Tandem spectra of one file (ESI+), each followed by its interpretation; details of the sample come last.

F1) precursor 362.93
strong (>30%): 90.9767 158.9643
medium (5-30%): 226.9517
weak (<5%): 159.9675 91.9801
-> Reads as salt cluster ion (C2H9O10SNa6+). Observed at 751 s.

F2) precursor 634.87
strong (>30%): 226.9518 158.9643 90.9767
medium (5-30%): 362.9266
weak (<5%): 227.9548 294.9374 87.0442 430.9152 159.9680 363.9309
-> Likely inorganic or metal-containing ion. Observed at 746 s.

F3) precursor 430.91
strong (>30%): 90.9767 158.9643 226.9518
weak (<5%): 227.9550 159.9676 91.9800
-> Likely inorganic or metal-containing ion. Observed at 738 s.

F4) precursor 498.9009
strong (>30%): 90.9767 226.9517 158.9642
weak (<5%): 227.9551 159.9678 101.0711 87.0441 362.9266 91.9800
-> Reads as salt cluster ion (C7H3O10F6Na6+). Observed at 753 s.

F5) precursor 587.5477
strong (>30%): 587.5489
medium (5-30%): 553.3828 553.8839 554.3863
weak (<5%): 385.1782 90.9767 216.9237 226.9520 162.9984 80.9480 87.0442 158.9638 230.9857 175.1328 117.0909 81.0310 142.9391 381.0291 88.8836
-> Likely inorganic or metal-containing ion. A better scan would help confirm this. Observed at 735 s.

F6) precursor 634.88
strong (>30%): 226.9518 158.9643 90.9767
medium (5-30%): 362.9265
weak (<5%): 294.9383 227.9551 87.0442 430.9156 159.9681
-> Likely inorganic or metal-containing ion. Observed at 740 s.

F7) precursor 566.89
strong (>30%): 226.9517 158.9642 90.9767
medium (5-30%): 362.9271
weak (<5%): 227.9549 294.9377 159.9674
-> Likely inorganic or metal-containing ion. Observed at 754 s.

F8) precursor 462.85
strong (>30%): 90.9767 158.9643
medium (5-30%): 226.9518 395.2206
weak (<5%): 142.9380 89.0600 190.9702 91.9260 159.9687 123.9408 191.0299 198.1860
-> Reads as salt cluster ion (C4H8O10Cl2Na6K+). Observed at 750 s.

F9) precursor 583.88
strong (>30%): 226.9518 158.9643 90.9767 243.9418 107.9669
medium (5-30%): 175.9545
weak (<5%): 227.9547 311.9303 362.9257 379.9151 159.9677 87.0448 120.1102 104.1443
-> Likely inorganic or metal-containing ion. Observed at 747 s.

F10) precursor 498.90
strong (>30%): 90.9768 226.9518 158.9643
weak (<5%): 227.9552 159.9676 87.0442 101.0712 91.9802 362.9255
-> Reads as salt cluster ion (C7H3O10F6Na6+). Observed at 740 s.

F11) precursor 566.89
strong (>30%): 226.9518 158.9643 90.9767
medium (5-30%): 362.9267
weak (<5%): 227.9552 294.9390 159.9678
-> Likely inorganic or metal-containing ion. Observed at 742 s.

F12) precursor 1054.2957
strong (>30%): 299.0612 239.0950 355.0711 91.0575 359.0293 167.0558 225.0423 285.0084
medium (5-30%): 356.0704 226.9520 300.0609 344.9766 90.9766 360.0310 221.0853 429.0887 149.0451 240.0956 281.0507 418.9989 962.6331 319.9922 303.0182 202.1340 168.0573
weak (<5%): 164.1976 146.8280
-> Likely siloxane background ion. Observed at 743 s.

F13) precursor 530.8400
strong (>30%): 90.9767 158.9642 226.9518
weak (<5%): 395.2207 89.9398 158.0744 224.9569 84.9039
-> Reads as salt cluster ion (C5H9O12Cl2Na7K+). Observed at 756 s.

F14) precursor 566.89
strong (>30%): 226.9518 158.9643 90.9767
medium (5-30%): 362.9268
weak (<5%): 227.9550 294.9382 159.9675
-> Likely inorganic or metal-containing ion. Observed at 736 s.

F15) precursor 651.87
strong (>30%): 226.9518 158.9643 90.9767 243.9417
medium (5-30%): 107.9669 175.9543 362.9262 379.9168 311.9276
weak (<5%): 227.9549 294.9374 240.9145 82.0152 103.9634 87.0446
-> Likely inorganic or metal-containing ion. Observed at 749 s.

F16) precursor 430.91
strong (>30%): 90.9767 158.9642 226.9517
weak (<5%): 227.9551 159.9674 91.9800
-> Likely inorganic or metal-containing ion. Observed at 755 s.

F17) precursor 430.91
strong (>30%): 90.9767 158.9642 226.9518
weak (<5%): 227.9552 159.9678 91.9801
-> Likely inorganic or metal-containing ion. Observed at 750 s.

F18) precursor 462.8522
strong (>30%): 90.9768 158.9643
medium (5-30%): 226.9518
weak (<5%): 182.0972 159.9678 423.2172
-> Reads as salt cluster ion (C4H8O10Cl2Na6K+). Observed at 737 s.

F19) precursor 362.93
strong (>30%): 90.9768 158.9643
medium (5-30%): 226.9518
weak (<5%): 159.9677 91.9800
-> Reads as salt cluster ion (C2H9O10SNa6+). Observed at 741 s.

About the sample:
Source given for the study: environmental samples
MS platform: Q Exactive
Preparation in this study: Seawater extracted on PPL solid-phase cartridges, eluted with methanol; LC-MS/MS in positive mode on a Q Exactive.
This injection: extract: PPL solid-phase extraction; material: seawater dissolved organic matter; method: positive mode
Title: Marine DOM Hawaii K-Bay Survey
Keywords: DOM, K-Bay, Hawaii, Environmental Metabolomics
